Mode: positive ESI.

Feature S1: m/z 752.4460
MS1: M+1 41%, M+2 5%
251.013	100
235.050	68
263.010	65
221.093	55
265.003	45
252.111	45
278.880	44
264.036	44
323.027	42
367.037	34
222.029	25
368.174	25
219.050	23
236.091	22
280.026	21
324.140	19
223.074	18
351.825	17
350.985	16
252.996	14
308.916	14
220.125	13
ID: Candidate ion formulas, none certain: C38H68NNaO10P+ 0.63. If right, neutral C38H68NO10P, [M+Na]+. If C38H68NNaO10P+: assigned ions: 324.140 C23H18NO+, 236.091 C12H14NO4+, 235.050 C10H13NaO3P+, 222.029 C8H10NNaO3P+, 219.050 C8H11O7+. Eluted at 101.5 min. Energy setting: 35.

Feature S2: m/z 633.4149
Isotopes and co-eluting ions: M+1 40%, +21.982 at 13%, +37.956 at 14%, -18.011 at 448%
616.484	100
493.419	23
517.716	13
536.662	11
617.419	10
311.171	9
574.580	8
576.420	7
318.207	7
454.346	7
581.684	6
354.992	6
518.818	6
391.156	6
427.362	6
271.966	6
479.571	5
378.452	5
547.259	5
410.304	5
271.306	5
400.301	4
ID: Tentative composition C40H57O6+. A better scan would help confirm this. Some main peaks are unassigned, so the spectrum may be mixed. Eluted at 99.9 min. Energy setting: 35.

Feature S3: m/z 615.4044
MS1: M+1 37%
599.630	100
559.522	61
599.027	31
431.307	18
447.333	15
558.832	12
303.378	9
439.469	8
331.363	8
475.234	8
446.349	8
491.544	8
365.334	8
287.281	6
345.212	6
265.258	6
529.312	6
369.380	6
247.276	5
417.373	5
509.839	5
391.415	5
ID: Tentative composition C40H55O5+. This ion alone may not settle the call. Some main peaks are unassigned, so the spectrum may be mixed. Eluted at 99.7 min. Energy setting: 35.

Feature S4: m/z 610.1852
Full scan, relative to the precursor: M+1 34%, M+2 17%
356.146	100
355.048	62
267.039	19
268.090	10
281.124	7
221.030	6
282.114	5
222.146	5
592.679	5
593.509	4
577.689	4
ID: Reads as siloxane background ion. A better scan would help confirm this. Eluted at 103.3 min. Energy setting: 35.

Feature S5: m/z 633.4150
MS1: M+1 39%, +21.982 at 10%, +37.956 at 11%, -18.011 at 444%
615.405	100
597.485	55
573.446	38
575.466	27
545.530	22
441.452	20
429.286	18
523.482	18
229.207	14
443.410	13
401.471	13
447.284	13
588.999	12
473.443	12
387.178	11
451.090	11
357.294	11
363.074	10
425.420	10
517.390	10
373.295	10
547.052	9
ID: Tentative composition C40H57O6+. Some main peaks are unassigned, so the spectrum may be mixed. Eluted at 99.7 min. Energy setting: 35.

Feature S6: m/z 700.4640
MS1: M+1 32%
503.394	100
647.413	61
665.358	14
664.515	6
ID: Candidate ion formulas, none certain: C37H66NO11+ 0.24. Eluted at 99.4 min. Energy setting: 35.

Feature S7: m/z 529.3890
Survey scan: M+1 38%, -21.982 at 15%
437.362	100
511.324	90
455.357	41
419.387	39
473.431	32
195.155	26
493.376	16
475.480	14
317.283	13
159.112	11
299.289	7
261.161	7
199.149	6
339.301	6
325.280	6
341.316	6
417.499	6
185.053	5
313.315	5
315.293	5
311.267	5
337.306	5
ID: Tentative composition C33H53O5+. Some main peaks are unassigned, so the spectrum may be mixed. Eluted at 100.6 min. Energy setting: 35.

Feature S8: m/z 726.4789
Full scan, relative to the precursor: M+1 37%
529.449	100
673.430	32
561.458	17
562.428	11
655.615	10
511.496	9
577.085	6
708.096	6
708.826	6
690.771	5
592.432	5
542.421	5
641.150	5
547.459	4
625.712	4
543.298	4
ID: Candidate ion formulas, none certain: C39H68NO11+ 0.48. Eluted at 100.9 min. Energy setting: 35.

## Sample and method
Listed for the study as a whole: Petroselinum crispum, blank sample
Mass spectrometer: LTQ-FT (Thermo Fisher Scientific)
Sample metadata: treatment: greenhouse grown, 34S labeled; tissue: shoot; cultivar: Paramount; organism: Petroselinum crispum
Project: LC-MS analysis of parsley
